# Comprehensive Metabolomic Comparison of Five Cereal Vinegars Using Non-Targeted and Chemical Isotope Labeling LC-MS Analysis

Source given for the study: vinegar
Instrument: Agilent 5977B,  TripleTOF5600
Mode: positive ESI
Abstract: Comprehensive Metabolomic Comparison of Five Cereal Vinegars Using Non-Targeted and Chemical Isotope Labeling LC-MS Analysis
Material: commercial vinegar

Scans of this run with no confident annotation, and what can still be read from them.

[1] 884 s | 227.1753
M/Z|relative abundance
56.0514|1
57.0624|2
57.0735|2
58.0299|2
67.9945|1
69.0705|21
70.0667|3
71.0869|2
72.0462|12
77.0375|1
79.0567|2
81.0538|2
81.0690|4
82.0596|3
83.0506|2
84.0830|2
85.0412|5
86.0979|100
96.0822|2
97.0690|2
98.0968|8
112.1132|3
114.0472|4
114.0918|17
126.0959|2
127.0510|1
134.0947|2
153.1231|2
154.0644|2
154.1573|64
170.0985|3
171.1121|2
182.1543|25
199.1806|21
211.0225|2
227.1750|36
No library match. Formula: undetermined. Neutral losses: CO to 199.1806, CH3NO to 182.1543. Low-mass fragments fit 98.0968 C6H12N+, 69.0705 C5H9+.

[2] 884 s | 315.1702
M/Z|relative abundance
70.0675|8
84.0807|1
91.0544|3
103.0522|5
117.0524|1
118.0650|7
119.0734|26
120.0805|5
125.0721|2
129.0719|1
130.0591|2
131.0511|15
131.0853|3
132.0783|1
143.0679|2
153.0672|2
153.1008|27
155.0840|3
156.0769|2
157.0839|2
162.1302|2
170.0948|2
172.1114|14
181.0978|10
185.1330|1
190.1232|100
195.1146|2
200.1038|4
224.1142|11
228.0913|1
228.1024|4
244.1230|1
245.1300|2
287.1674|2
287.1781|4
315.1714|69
Likely formula C18H22N2O3 ([M+H]+, ion C18H23N2O3+). Estimated probability 0.80.
Peak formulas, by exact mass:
315.1714: C18H23N2O3+ (precursor)
224.1142: C11H16N2O3+•
190.1232: C12H16NO+ (loss of C6H7NO2)
181.0978: C9H13N2O2+ (loss of C9H10O)
172.1114: C12H14N+ (loss of C6H9NO3)
120.0805: C8H10N+ (loss of C10H13NO3)
119.0734: C8H9N+•
118.0650: C8H8N+ (loss of C10H15NO3)

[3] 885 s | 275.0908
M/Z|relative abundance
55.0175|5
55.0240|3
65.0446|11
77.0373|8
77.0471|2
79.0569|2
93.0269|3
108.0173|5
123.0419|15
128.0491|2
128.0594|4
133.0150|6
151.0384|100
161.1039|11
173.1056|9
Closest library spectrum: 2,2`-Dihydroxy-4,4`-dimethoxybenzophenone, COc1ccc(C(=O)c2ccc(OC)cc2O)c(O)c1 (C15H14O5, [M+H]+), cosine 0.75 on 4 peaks; too weak to name it. Formula: undetermined. Low-mass fragments fit 55.0175 C3H3O+.

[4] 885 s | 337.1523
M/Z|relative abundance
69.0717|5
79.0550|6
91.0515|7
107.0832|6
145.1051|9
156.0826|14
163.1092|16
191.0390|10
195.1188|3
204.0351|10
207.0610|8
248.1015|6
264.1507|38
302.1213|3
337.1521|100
Likely formula C18H22N2O3 ([M+Na]+, ion C18H22N2NaO3+). Another ion of the same compound would help confirm this. Estimated probability 0.76.
Peak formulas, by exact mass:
337.1521: C18H22N2NaO3+ (precursor)
264.1507: C17H21NaO+•
163.1092: C9H16NaO+ (loss of C9H6N2O2)
79.0550: C6H7+

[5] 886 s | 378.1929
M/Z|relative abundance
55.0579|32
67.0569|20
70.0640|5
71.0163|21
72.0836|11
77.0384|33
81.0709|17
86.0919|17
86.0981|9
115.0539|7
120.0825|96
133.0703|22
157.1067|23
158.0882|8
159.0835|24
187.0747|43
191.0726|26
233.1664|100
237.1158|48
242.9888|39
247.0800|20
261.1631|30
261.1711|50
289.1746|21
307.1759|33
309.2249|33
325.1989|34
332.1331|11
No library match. Formula: undetermined. Low-mass fragments fit 115.0539 C9H7+, 81.0709 C6H9+, 77.0384 C6H5+.

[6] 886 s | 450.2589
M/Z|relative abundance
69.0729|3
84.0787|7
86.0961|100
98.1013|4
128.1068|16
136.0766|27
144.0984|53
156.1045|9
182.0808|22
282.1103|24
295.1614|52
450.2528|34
Ion formula probably C23H36N3O6+. Estimated probability 0.55.
Possible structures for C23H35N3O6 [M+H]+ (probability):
N-Acetyl-leu-leu-tyr, CC(=O)NC(CC(C)C)C(=O)NC(CC(C)C)C(=O)NC(Cc1ccc(O)cc1)C(=O)O: 22%
CCC(C)C(NC(=O)C(CC(C)C)NC(C)=O)C(=O)NC(Cc1ccc(O)cc1)C(=O)O (in silico): 3%
other: 75%
Peak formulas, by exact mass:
182.0808: C9H12NO3+
136.0766: C8H10NO+
128.1068: C7H14NO+
86.0961: C5H12N+

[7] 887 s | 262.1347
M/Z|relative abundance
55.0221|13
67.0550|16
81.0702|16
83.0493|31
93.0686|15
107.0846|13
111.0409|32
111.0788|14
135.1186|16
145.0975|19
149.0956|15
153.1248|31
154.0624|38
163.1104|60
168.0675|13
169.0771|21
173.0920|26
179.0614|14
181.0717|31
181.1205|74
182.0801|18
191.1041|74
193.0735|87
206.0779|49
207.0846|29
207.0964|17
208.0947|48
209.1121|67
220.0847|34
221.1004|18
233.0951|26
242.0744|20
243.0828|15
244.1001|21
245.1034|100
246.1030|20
Reads as calcium adduct ion (CaC13H22N2O+). Estimated probability 0.52.

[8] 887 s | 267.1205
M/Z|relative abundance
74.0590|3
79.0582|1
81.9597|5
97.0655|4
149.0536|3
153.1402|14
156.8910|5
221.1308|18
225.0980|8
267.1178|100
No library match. Formula: undetermined. Low-mass fragments fit 97.0655 C6H9O+, 74.0590 C3H8NO+.

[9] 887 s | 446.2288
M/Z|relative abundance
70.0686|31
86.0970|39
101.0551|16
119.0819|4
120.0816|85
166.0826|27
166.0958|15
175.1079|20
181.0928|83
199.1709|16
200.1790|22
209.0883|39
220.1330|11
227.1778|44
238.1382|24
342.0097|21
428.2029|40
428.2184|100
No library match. Formula: undetermined. Neutral losses: H2O to 428.2184. Low-mass fragments fit 120.0816 C8H10N+, 86.0970 C5H12N+. Possible markers: 120.0816 (phenylalanine immonium), 86.0970 (leucine or isoleucine immonium).

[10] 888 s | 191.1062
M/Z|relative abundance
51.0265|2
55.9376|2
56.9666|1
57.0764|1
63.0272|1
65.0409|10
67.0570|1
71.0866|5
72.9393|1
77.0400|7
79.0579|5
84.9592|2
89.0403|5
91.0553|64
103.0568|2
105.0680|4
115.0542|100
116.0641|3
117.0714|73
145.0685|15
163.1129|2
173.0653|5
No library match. Formula: undetermined. Low-mass fragments fit 115.0542 C9H7+, 91.0553 C7H7+. Possible markers: 91.0553 (benzyl or tropylium).

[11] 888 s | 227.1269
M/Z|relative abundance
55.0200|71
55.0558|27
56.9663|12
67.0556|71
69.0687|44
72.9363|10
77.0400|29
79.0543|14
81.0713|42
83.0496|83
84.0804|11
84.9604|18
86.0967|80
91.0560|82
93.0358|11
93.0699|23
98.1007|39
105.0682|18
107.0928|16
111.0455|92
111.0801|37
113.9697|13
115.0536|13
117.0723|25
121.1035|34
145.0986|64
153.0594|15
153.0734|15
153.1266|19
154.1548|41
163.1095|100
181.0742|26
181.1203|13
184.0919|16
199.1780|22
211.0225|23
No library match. Formula: undetermined. Neutral losses: C2H2O3 to 153.1266. Low-mass fragments fit 93.0699 C7H9+, 86.0967 C5H12N+, 84.0804 C5H10N+, 79.0543 C6H7+. Possible markers: 86.0967 (leucine or isoleucine immonium).

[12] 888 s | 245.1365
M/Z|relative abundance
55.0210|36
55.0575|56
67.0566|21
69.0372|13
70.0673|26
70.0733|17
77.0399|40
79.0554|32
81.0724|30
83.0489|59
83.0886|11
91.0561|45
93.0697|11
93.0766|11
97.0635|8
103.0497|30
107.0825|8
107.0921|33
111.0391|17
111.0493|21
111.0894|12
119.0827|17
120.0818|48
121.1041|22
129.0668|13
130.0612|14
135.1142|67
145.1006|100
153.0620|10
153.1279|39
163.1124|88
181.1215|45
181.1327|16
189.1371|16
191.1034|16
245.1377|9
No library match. Formula: undetermined. Neutral losses: CH2O2 + H2O to 181.1215. Low-mass fragments fit 120.0818 C8H10N+, 93.0697 C7H9+, 79.0554 C6H7+. Possible markers: 120.0818 (phenylalanine immonium).

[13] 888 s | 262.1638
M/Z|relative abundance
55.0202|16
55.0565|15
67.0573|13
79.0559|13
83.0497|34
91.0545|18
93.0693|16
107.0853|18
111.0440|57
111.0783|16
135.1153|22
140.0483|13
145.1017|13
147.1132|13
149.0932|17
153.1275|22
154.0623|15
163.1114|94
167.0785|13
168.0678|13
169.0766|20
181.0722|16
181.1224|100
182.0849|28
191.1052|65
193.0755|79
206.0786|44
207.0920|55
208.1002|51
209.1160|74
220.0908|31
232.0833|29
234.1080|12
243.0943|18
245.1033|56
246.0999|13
[M+NH4]+ of C12H20O5; probably 4-Oxododecanedioic acid, O=C(O)CCCCCCCC(=O)CCC(=O)O or a near isomer.

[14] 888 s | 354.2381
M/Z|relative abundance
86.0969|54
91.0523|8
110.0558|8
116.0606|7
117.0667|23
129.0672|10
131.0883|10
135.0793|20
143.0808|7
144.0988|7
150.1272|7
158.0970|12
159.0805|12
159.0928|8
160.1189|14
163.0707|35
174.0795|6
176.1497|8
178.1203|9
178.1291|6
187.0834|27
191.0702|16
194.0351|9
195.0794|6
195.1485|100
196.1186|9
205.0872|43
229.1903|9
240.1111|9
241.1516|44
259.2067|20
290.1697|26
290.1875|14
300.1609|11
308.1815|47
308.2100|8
Ion formula probably C18H32N3O4+. This spectrum alone may not be enough to confirm it. Estimated probability 0.57.
Peak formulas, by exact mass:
290.1875: C16H24N3O2+ (loss of C2H8O2)
229.1903: C12H25N2O2+ (loss of C6H7NO2)
195.1485: C11H19N2O+ (loss of C7H13NO3)
191.0702: C11H11O3+ (loss of C7H21N3O)
163.0707: C5H11N2O4+ (loss of C13H21N)
159.0928: C10H11N2+ (loss of C8H21NO4)
159.0805: C11H11O+ (loss of C7H21N3O3)
158.0970: C11H12N+ (loss of C7H20N2O4)
150.1272: C10H16N+
143.0808: C6H11N2O2+
135.0793: C7H9N3+•
129.0672: C5H9N2O2+
117.0667: C4H9N2O2+
86.0969: C5H12N+

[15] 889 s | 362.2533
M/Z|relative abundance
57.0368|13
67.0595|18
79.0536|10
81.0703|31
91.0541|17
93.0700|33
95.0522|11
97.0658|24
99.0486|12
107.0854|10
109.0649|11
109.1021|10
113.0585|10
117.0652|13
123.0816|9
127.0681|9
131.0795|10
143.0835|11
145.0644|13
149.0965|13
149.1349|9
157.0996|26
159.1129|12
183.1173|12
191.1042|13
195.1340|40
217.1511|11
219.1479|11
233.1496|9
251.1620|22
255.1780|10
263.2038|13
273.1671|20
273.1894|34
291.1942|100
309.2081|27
Ion formula probably C18H36NO6+. Estimated probability 0.57.
Possible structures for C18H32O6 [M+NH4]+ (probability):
delta14-10-PhytoF, CCC(O)C=CC1OC(C(O)CCCCCCCC(=O)O)CC1O: 31%
delta14-9-PhytoF, CCC(O)C=CC(O)C1CC(O)C(CCCCCCCC(=O)O)O1: 7%
FA 18:2+4O, CCC(O)C1CC(O)C(C=CC(O)CCCCCCCC(=O)O)O1: 6%
2,3-dinor-TXB1, CCCCCC(O)C=CC1OC(O)CC(O)C1CCCCC(=O)O: 4%
delta10-13-PhytoF, CCC1OC(C(O)C=CC(O)CCCCCCCC(=O)O)CC1O: 3%
other: 49%
Peak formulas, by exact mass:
309.2081: C18H29O4+ (loss of 2 H2O + NH3)
291.1942: C18H27O3+ (loss of H9NO3)
183.1173: C14H15+ (loss of C4H21NO6)
149.0965: C10H13O+
145.0644: C10H9O+
123.0816: C8H11O+
109.1021: C8H13+
109.0649: C7H9O+
107.0854: C8H11+
97.0658: C6H9O+
93.0700: C7H9+
91.0541: C7H7+
81.0703: C6H9+
79.0536: C6H7+
